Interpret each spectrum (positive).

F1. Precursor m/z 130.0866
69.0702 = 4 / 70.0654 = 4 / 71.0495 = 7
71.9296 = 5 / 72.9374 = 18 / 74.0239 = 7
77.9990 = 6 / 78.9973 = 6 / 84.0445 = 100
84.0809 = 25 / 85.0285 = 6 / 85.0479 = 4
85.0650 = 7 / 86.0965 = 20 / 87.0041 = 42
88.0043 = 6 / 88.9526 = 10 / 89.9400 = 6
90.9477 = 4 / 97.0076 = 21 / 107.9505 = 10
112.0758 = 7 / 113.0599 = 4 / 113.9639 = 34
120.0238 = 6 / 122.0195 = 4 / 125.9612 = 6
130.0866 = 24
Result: C6H12NO2+; most likely C6H11NO2 as [M+H]+. No structure assigned. Confidence 0.81. RT = 1.3 min.
Annotated peaks: m/z 71.0495 C4H7O+ loss of C2H5NO; m/z 74.0239 C2H4NO2+ loss of C4H8; m/z 84.0445 C4H6NO+ loss of C2H6O; m/z 84.0809 C5H10N+ loss of CH2O2; m/z 85.0285 C4H5O2+ loss of C2H7N; m/z 85.0650 C5H9O+ loss of CH3NO; m/z 86.0965 C5H12N+ loss of CO2; m/z 112.0758 C6H10NO+ loss of H2O; m/z 130.0866 C6H12NO2+ (precursor)

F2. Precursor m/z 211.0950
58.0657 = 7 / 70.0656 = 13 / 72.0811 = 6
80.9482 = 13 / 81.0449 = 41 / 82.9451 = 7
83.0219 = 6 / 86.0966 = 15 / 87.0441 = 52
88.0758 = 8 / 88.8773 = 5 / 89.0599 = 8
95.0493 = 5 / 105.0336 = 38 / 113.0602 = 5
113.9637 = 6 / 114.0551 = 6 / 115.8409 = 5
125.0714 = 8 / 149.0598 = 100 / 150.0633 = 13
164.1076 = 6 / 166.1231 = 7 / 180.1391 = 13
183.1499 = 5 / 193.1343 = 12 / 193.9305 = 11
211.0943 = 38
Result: Low-mass fragments fit 113.0602 C6H9O2+, 95.0493 C6H7O+, 89.0599 C4H9O2+, 88.0758 C4H10NO+, 87.0441 C4H7O2+, 81.0449 C4H5N2+, 72.0811 C4H10N+, 70.0656 C4H8N+, 58.0657 C3H8N+. RT = 1.3 min

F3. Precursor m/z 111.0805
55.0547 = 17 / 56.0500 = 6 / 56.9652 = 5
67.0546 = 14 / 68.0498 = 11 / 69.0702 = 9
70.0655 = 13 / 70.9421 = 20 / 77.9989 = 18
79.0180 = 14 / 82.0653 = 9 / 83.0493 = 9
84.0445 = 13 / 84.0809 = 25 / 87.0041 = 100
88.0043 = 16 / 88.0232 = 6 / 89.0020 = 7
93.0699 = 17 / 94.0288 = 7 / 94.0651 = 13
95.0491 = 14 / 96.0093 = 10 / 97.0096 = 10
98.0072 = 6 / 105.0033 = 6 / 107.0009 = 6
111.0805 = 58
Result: Losses from the precursor: H2O to 93.0699. Low-mass fragments fit 95.0491 C6H7O+, 93.0699 C7H9+, 83.0493 C5H7O+, 82.0653 C5H8N+, 70.0655 C4H8N+, 69.0702 C5H9+, 68.0498 C4H6N+, 67.0546 C5H7+, 56.0500 C3H6N+, 55.0547 C4H7+. RT = 1.3 min

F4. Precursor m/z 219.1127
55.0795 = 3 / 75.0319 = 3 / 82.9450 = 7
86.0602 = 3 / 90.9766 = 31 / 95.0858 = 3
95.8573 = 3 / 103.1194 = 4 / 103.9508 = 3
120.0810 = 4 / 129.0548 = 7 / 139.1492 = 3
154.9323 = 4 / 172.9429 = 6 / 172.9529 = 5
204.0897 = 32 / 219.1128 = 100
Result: C12H15N2O2+; most likely C12H14N2O2 as [M+H]+. No structure assigned. RT = 1.3 min

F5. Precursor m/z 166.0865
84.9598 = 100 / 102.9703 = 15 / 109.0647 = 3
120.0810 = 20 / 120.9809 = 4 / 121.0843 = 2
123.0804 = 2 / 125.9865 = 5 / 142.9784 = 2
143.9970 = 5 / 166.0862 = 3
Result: The ion is C9H12NO2+. Much of the strong signal is not assigned to this ion. RT = 1.3 min

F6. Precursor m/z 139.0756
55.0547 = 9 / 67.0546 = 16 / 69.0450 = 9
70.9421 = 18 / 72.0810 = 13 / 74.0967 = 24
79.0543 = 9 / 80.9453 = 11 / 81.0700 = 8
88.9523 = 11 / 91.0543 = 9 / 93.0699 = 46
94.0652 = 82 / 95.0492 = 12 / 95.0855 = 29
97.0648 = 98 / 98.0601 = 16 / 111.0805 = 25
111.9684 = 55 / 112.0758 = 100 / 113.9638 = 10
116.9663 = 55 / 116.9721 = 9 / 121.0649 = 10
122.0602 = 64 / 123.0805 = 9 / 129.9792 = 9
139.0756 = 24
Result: The ion is C8H11O2+. This ion alone may not settle the call. Much of the strong signal is not assigned to this ion. RT = 1.3 min

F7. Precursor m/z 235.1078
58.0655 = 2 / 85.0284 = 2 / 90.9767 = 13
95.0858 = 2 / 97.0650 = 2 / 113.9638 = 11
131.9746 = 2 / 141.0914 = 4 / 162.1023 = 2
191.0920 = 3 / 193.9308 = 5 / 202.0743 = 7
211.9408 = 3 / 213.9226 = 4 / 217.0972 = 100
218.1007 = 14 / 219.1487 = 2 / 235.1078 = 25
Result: C12H15N2O3+; most likely C12H14N2O3 as [M+H]+. No structure assigned. Confidence 0.77. RT = 1.3 min.
Annotated peaks: m/z 217.0972 C12H13N2O2+ loss of H2O; m/z 235.1078 C12H15N2O3+ (precursor)

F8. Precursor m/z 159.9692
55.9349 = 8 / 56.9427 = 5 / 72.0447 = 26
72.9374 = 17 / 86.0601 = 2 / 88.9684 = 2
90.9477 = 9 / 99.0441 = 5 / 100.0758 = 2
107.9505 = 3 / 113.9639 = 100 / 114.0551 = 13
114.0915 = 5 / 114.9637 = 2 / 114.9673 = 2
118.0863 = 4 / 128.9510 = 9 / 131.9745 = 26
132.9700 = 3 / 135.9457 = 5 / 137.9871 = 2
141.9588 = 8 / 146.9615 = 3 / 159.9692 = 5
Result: Likely inorganic or metal-containing ion. Confidence 0.80. RT = 1.3 min

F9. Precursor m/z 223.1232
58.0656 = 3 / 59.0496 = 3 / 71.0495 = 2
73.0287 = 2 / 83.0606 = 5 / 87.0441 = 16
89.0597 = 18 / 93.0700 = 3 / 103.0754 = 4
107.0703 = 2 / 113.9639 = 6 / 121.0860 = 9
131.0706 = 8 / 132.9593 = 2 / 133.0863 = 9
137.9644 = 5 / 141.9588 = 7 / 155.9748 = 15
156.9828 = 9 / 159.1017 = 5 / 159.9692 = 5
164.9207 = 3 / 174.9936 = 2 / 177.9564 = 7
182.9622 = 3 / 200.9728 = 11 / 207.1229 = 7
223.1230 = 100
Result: Low-mass fragments fit 93.0700 C7H9+, 58.0656 C3H8N+. RT = 1.3 min

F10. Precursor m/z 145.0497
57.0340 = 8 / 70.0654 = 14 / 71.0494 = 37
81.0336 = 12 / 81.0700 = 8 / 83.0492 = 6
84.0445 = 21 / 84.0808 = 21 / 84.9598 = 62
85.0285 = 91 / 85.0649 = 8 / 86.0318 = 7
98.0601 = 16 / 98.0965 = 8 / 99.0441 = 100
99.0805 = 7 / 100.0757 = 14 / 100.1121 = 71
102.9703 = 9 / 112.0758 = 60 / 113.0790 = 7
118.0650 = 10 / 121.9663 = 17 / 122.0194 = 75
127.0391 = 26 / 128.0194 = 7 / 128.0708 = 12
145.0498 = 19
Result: Losses from the precursor: H2O to 127.0391, CH2O2 to 99.0441, C2H4O2 to 85.0285, C2H2O3 to 71.0494. Low-mass fragments fit 127.0391 C6H7O3+, 99.0441 C5H7O2+, 85.0649 C5H9O+, 85.0285 C4H5O2+, 84.0445 C4H6NO+, 83.0492 C5H7O+, 81.0336 C5H5O+, 71.0494 C4H7O+, 57.0340 C3H5O+. Commonly read as 84.0445 (glutamate or glutamine fragment), though other structures fit. RT = 1.3 min

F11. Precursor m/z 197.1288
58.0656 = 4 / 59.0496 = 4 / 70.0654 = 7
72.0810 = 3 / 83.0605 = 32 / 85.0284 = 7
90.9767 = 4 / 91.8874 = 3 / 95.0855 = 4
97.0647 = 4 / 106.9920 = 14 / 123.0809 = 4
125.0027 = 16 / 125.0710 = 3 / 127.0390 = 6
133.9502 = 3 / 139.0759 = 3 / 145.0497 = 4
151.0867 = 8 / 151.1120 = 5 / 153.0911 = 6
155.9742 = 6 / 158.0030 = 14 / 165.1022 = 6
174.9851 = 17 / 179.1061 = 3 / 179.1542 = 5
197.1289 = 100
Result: Losses from the precursor: CH4O to 165.1022, C2H6O to 151.0867. Low-mass fragments fit 151.1120 C10H15O+, 151.0867 C8H11N2O+, 139.0759 C8H11O2+, 125.0710 C6H9N2O+, 123.0809 C8H11O+, 97.0647 C6H9O+, 95.0855 C7H11+, 85.0284 C4H5O2+, 83.0605 C4H7N2+, 72.0810 C4H10N+, 70.0654 C4H8N+, 59.0496 C3H7O+, 58.0656 C3H8N+. Commonly read as 70.0654 (proline immonium), though other structures fit. RT = 1.3 min

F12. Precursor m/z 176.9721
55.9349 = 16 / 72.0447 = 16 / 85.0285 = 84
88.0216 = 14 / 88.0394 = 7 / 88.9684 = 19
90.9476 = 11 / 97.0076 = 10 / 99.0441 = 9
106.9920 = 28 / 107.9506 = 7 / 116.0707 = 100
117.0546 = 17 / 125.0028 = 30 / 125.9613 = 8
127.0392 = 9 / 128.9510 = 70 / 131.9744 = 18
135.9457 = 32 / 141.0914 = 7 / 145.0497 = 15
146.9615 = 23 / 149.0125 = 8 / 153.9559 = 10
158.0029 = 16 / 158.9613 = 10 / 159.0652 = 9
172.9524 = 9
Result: Probably not a sample metabolite as such: iron adduct ion, FeC3H7NO4+. This scan alone may not settle the call. Confidence 0.93. RT = 1.4 min

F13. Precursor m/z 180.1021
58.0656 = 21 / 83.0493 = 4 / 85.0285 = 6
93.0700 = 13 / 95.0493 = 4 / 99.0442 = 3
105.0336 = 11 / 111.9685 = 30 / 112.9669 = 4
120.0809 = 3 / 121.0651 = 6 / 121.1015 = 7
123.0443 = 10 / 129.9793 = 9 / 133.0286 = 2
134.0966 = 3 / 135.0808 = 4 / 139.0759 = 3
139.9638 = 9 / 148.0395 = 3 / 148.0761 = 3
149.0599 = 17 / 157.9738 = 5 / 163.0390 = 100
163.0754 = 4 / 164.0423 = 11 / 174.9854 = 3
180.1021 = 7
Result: C10H14NO2+; most likely C10H13NO2 as [M+H]+. No structure assigned. Much of the strong signal is not assigned to this ion. RT = 1.4 min

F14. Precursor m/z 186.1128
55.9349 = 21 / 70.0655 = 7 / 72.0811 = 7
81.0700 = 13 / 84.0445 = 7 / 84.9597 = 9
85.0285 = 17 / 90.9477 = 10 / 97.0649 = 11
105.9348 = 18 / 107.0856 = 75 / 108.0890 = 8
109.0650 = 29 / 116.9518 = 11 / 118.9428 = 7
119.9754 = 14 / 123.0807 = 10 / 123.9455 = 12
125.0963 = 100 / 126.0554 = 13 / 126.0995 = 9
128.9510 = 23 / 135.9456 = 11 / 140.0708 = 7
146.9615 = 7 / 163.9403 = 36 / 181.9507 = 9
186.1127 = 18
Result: Best ion formula, uncertain: C9H16NO3+. Confidence 0.82. RT = 1.4 min.
Annotated peaks: m/z 70.0655 C4H8N+; m/z 72.0811 C4H10N+; m/z 81.0700 C6H9+; m/z 84.0445 C4H6NO+; m/z 85.0285 C4H5O2+; m/z 97.0649 C6H9O+ loss of C3H7NO2; m/z 107.0856 C8H11+ loss of CH5NO3; m/z 109.0650 C7H9O+ loss of C2H7NO2; m/z 123.0807 C8H11O+ loss of CH5NO2; m/z 125.0963 C8H13O+ loss of CH3NO2; m/z 126.0554 C6H8NO2+ loss of C3H8O; m/z 140.0708 C7H10NO2+ loss of C2H6O; m/z 186.1127 C9H16NO3+ (precursor)

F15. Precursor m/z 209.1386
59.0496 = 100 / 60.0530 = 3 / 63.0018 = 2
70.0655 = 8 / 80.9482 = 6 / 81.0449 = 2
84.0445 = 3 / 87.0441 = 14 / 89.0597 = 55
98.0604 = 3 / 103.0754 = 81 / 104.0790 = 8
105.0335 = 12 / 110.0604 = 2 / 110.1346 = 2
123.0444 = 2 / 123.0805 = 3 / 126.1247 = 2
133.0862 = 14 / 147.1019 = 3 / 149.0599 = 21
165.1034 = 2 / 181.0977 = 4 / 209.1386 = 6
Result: [M+H]+ of C9H20O5, probably COCCOCCOCCOCCO. Likely class: Organooxygen compounds. Confidence 0.70. RT = 1.4 min.
Annotated peaks: m/z 59.0496 C3H7O+; m/z 87.0441 C4H7O2+; m/z 89.0597 C4H9O2+; m/z 103.0754 C5H11O2+ (piece *CCOCCOC); m/z 133.0862 C6H13O3+ loss of C3H8O2; m/z 209.1386 C9H21O5+ (precursor)
Candidates for C9H20O5 [M+H]+, with the chance of each: COCCOCCOCCOCCO, p=0.70; not listed, p=0.30

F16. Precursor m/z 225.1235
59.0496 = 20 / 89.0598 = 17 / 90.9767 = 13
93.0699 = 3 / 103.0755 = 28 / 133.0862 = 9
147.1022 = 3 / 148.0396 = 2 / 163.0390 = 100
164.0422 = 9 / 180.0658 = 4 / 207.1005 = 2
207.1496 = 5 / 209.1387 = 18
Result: Best ion formula, uncertain: C11H17N2O3+. This scan alone may not settle the call. Much of the strong signal is not assigned to this ion. RT = 1.4 min

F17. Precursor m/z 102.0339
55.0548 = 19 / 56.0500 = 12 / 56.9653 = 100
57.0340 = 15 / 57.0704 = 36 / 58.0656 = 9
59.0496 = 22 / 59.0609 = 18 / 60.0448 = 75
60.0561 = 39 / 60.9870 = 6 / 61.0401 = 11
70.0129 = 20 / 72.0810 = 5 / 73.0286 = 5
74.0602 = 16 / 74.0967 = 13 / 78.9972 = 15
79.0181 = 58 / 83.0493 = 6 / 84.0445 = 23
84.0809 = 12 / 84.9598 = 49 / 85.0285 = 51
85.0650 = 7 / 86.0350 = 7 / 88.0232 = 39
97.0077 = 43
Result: Unassigned. RT = 1.4 min

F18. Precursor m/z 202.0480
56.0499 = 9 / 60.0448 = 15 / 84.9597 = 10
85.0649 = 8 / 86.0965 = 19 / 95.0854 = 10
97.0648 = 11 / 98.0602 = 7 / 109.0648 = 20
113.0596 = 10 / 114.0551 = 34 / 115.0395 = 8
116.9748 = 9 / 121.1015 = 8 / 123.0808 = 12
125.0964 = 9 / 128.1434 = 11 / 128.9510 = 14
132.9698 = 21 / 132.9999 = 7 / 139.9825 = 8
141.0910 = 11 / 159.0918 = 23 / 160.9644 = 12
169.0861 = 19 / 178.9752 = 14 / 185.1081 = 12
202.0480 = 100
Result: The ion is C9H9NNaO3+. This ion alone may not settle the call. RT = 1.4 min

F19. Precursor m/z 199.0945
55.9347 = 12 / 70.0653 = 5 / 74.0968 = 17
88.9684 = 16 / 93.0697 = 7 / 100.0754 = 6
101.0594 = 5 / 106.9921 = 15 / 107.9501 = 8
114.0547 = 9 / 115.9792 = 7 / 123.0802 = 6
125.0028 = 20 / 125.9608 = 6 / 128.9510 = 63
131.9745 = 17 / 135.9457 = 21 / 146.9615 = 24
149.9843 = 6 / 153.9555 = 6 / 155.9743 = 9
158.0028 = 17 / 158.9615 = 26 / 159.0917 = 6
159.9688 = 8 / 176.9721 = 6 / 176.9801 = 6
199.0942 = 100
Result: Low-mass fragments fit 93.0697 C7H9+, 70.0653 C4H8N+. RT = 1.4 min

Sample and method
Run details: blank injection
MassIVE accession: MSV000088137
